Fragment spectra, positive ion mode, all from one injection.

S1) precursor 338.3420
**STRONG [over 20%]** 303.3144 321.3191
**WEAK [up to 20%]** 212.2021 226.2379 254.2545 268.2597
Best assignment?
Composition C22H44NO+; not identified further. A better scan would help confirm this. Retention time: 14.2 min.

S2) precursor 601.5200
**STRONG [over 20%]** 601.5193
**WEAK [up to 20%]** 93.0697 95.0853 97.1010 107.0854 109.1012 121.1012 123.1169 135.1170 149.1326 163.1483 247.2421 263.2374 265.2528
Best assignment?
Ion C39H69O4+, likely [M+H-H2O]+ of C39H70O5; structure open. Retention time: 15.4 min.

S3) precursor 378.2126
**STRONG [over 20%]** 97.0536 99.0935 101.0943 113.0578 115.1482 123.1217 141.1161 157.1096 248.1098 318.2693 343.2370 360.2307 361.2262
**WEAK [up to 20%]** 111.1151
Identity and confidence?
Fragments with one fitting formula: 115.1482 C8H19+. No formula scored well. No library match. Retention time: 15.0 min.

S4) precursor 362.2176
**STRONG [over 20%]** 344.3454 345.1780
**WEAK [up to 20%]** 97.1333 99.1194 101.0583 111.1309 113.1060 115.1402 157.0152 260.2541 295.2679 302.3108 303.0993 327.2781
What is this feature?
Composition C17H32NO7+; not identified further. A better scan would help confirm this. Retention time: 15.2 min.

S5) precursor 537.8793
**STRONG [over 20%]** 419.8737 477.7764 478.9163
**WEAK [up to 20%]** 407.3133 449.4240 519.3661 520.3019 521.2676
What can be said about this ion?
Reads as inorganic or metal-containing ion. A better scan would help confirm this. Retention time: 14.8 min.

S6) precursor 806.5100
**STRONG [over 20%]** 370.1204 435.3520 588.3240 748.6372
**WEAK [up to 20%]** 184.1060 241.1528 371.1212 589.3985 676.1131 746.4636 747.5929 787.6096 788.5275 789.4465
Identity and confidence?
Best ion formula, uncertain: C48H69N3NaO6+. A better scan would help confirm this. Retention time: 14.8 min.

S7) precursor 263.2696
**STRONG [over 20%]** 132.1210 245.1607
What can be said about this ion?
Best ion formula, uncertain: C14H35N2O2+. A better scan would help confirm this. Some main peaks are unassigned, so the spectrum may be mixed. Retention time: 14.9 min.

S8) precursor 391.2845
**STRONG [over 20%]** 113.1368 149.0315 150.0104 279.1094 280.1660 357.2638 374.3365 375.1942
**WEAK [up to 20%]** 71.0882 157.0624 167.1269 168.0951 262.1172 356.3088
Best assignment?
Best ion formula, uncertain: C24H39O4+. Some main peaks are unassigned, so the spectrum may be mixed. Retention time: 15.0 min.

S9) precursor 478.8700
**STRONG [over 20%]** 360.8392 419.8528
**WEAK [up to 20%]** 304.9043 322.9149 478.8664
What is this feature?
Reads as inorganic or metal-containing ion. Retention time: 14.4 min.

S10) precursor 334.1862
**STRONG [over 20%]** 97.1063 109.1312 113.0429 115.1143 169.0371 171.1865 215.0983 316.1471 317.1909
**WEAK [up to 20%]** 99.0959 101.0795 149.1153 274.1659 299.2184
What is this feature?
Mass differences fit C2H4O2 to 274.1659. No formula scored well. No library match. Retention time: 14.7 min.

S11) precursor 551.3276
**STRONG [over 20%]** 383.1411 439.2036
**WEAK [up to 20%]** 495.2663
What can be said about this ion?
Mass differences fit C4H8 to 495.2663. [M+H]+ of C34H47O4P; best candidate, uncertain: bis(2,4-ditert-butylphenyl) phenyl phosphate, CC(C)(C)c1ccc(OP(=O)(Oc2ccccc2)Oc2ccc(C(C)(C)C)cc2C(C)(C)C)c(C(C)(C)C)c1. Likely class: Organic phosphoric acids and derivatives. Retention time: 15.3 min.
Structure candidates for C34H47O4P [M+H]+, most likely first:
- bis(2,4-ditert-butylphenyl) phenyl phosphate, CC(C)(C)c1ccc(OP(=O)(Oc2ccccc2)Oc2ccc(C(C)(C)C)cc2C(C)(C)C)c(C(C)(C)C)c1: 0.55
- other: 0.45

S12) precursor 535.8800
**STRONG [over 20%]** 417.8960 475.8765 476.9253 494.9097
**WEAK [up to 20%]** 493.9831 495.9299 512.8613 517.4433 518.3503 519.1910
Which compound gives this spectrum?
Reads as inorganic or metal-containing ion. A better scan would help confirm this. Retention time: 14.4 min.

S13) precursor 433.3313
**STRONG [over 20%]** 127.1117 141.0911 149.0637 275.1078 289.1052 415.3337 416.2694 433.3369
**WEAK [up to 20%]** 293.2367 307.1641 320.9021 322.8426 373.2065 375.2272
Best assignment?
Fragments with one fitting formula: 141.0911 C8H13O2+, 127.1117 C8H15O+. No formula scored well. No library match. Retention time: 15.2 min.

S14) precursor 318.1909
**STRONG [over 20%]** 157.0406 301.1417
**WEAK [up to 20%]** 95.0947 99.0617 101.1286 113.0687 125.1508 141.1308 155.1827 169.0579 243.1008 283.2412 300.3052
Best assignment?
Composition C15H28NO6+; not identified further. A better scan would help confirm this. Some main peaks are unassigned, so the spectrum may be mixed. Retention time: 14.3 min.

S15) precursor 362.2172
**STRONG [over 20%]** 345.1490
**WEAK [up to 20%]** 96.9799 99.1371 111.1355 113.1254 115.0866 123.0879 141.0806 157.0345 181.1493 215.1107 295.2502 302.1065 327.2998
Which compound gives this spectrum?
Composition C17H32NO7+; not identified further. A better scan would help confirm this. Retention time: 14.8 min.

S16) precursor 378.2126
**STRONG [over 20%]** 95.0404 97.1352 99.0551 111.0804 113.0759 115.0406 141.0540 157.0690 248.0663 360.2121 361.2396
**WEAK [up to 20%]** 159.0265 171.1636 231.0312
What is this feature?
Fragments with one fitting formula: 111.0804 C7H11O+, 99.0551 C4H7N2O+. No formula scored well. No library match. Retention time: 14.3 min.

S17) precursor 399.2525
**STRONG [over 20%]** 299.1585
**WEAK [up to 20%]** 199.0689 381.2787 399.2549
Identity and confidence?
Composition C18H40O7P+; not identified further. A better scan would help confirm this. Some main peaks are unassigned, so the spectrum may be mixed. Retention time: 15.0 min.

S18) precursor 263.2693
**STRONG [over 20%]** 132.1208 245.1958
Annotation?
Best ion formula, uncertain: C14H35N2O2+. A better scan would help confirm this. Some main peaks are unassigned, so the spectrum may be mixed. Retention time: 14.4 min.

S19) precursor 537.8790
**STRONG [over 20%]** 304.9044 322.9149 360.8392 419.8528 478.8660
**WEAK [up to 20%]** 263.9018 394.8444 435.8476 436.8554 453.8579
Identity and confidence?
Reads as inorganic or metal-containing ion. Retention time: 14.3 min.

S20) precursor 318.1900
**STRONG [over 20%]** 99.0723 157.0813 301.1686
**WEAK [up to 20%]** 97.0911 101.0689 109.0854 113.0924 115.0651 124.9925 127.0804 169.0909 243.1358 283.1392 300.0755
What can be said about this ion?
Composition C15H28NO6+; not identified further. A better scan would help confirm this. Some main peaks are unassigned, so the spectrum may be mixed. Retention time: 15.2 min.

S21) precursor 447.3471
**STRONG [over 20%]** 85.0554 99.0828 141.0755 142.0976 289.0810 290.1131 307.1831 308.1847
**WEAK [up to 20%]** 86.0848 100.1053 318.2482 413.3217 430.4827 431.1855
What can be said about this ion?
Best ion formula, uncertain: C28H47O4+. A better scan would help confirm this. Some main peaks are unassigned, so the spectrum may be mixed. Retention time: 15.3 min.

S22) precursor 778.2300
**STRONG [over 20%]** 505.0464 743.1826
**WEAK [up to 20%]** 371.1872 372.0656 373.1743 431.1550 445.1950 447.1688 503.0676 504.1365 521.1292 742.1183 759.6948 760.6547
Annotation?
Reads as siloxane background ion. A better scan would help confirm this. Retention time: 14.0 min.

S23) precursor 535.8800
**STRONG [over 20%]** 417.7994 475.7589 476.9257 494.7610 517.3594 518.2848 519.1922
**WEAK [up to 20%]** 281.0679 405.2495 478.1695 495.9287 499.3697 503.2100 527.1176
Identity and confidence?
Reads as inorganic or metal-containing ion. A better scan would help confirm this. Retention time: 14.8 min.

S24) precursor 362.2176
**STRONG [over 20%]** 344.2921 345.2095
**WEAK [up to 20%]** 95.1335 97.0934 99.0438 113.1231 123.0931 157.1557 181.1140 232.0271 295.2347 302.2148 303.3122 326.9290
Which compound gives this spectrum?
Composition C17H32NO7+; not identified further. A better scan would help confirm this. Retention time: 14.3 min.

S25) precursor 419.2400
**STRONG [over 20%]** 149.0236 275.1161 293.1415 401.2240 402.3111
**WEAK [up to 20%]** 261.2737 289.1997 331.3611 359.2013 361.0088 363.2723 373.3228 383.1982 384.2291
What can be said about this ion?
Best ion formula, uncertain: C22H36NaO6+. Retention time: 14.4 min.

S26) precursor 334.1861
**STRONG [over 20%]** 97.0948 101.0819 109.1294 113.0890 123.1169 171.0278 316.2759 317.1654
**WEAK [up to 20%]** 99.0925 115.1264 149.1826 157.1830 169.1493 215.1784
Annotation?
Fragments with one fitting formula: 123.1169 C9H15+, 101.0819 C3H9N4+. No formula scored well. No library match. Retention time: 14.3 min.

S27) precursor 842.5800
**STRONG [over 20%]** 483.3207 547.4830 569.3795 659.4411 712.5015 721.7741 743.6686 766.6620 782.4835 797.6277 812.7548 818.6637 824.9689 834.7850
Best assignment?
Best ion formula, uncertain: C50H76N5O6+. This ion alone may not settle the call. Retention time: 14.7 min.

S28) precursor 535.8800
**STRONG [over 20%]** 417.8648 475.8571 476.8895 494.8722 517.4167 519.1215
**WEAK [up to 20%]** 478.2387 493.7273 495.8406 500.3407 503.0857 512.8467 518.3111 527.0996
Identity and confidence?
Reads as inorganic or metal-containing ion. A better scan would help confirm this. Retention time: 15.3 min.

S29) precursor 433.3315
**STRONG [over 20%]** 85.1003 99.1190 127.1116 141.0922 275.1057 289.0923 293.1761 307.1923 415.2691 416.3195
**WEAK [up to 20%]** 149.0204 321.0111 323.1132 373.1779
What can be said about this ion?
Best ion formula, uncertain: C27H45O4+. A better scan would help confirm this. Retention time: 14.5 min.

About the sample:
MS platform: LTQ Velos ETD
This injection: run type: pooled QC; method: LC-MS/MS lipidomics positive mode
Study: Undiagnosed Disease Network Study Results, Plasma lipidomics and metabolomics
